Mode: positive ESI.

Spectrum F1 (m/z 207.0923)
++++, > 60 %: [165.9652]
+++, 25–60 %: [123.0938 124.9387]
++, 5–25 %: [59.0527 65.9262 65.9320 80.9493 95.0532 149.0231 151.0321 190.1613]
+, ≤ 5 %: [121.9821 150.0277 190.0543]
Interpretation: Probably not a sample metabolite as such: calcium adduct ion, CaC8H18NONa+. RT = 9.8 min

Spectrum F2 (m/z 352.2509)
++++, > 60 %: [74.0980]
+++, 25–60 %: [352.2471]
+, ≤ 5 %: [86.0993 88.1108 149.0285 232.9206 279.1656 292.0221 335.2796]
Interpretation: Ion formula C20H34NO4+; adduct and structure open. A better scan would help confirm this. RT = 9.8 min

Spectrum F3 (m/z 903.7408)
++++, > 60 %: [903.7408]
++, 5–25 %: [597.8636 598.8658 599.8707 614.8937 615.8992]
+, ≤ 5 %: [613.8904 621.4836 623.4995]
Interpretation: Best ion formula, uncertain: C57H100NaO6+. RT = 10.3 min

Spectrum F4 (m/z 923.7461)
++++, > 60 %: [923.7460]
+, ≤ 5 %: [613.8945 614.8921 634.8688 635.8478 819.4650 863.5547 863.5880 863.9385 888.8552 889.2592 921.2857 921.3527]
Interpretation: Best ion formula, uncertain: C57H104KO6+. Another ion of the same compound would help confirm this. RT = 10.7 min

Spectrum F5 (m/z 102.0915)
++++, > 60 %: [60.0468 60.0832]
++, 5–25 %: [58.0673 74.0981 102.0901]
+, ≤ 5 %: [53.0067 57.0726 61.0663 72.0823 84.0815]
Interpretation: Best ion formula, uncertain: C5H12NO+. RT = 11.1 min

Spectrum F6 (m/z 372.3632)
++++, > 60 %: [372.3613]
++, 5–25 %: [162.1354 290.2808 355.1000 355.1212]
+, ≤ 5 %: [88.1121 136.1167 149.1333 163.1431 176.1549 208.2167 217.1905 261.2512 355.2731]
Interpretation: By mass alone: 163.1431 C7H19N2O2+, 149.1333 C11H17+, 88.1121 C5H14N+. No confident formula. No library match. RT = 11.1 min

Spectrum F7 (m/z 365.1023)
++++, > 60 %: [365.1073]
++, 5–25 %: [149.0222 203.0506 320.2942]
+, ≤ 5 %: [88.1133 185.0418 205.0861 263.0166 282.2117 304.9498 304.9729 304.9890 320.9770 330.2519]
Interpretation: Losses from the precursor: C6H10O5 to 203.0506. By mass alone: 88.1133 C5H14N+. No confident formula. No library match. RT = 11.3 min

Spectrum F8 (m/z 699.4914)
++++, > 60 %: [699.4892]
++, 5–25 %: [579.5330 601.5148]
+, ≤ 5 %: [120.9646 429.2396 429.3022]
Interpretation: Tentatively the lipid PA 34:0 (C37H73O8P, [M+Na]+). RT = 11.4 min.
Assigned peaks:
  579.5330 C35H72NaO4+ (C2HO4P lost)
  601.5148 C37H70NaO4+ (H3PO4 lost)
  699.4892 C37H73NaO8P+ precursor

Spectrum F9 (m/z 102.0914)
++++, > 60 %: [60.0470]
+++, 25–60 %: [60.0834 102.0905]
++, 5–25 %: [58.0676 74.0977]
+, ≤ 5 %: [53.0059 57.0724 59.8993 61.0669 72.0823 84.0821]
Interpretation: Best ion formula, uncertain: C5H12NO+. RT = 11.4 min

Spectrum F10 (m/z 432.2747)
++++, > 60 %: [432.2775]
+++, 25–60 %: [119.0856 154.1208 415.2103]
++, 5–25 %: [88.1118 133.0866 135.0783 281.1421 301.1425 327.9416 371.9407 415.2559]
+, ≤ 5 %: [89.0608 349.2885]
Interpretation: By mass alone: 119.0856 C9H11+, 89.0608 C4H9O2+, 88.1118 C5H14N+. No confident formula. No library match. RT = 11.5 min

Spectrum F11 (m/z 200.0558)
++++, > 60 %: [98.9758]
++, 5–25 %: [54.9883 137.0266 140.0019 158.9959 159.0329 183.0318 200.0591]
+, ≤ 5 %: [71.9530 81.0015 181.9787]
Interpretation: Probably not a sample metabolite as such: calcium adduct ion, CaC5H15NO3Na+. RT = 11.7 min

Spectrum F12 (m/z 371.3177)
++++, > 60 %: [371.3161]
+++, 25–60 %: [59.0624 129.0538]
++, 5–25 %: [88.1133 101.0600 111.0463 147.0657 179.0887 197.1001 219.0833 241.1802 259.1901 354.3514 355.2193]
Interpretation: Best ion formula, uncertain: C22H43O4+. A better scan would help confirm this. RT = 12.0 min

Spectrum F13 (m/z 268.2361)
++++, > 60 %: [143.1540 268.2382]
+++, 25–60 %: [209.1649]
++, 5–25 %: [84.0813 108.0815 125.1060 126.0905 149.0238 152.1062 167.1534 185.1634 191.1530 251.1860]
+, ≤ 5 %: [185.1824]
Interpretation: By mass alone: 143.1540 C8H19N2+. No confident formula. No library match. RT = 12.1 min

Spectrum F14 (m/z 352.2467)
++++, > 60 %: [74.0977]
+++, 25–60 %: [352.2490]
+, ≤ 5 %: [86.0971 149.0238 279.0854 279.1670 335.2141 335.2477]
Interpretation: By mass alone: 74.0977 C4H12N+. Formula candidates: C20H34NO4+ (82% of fragment height). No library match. RT = 12.3 min

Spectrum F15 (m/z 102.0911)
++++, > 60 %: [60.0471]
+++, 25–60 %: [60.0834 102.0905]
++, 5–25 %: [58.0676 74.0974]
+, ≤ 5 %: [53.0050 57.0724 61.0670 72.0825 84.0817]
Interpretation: Best ion formula, uncertain: C5H12NO+. RT = 12.4 min

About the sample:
Run type: standard
Method: QTOF positive mode
Material: lipid standards
Title: Metabolomics Workbench ST000683 - GNPS - Untargeted Lipidomics for hepatic lipid profile wild type versus knockout
Keywords: Metabolomics Workbench, ST000683, MS analysis
